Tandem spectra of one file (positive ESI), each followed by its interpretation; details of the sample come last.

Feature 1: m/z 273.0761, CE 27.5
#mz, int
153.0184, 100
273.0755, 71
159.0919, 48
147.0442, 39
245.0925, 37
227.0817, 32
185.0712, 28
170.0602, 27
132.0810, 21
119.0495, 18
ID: [M+H]+ of C15H12O5; probably naringenin, O=C1CC(c2ccc(O)cc2)Oc2cc(O)cc(O)c21 or a near isomer. Some main peaks are unassigned, so the spectrum may be mixed.

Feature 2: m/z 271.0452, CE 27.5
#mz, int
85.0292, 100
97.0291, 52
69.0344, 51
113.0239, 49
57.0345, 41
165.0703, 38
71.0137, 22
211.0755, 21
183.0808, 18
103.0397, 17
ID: Ion formula probably C11H11O8+. Confidence 0.79.
Peak assignments: 113.0239 = C5H5O3+ | 103.0397 = C4H7O3+ | 97.0291 = C5H5O2+ | 85.0292 = C4H5O2+ | 71.0137 = C3H3O2+ | 69.0344 = C4H5O+ | 57.0345 = C3H5O+

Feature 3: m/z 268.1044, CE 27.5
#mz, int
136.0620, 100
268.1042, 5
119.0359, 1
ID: Likely Adenosine, Nc1ncnc2c1ncn2C1OC(CO)C(O)C1O (C10H13N5O4, [M+H]+). Confidence 0.84.
Candidates for C10H13N5O4 [M+H]+, with the chance of each: 0.84 Adenosine, Nc1ncnc2c1ncn2C1OC(CO)C(O)C1O | 0.16 something else
Peak assignments: 268.1042 = C10H14N5O4+ (precursor) | 136.0620 = C5H6N5+ protonated adenine

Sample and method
Organism listed for the study: Euonymus alatus
MS platform: Q Exactive
Project: Reference metabolome of Euonymus alatus, several tissues, redundant spectra removed
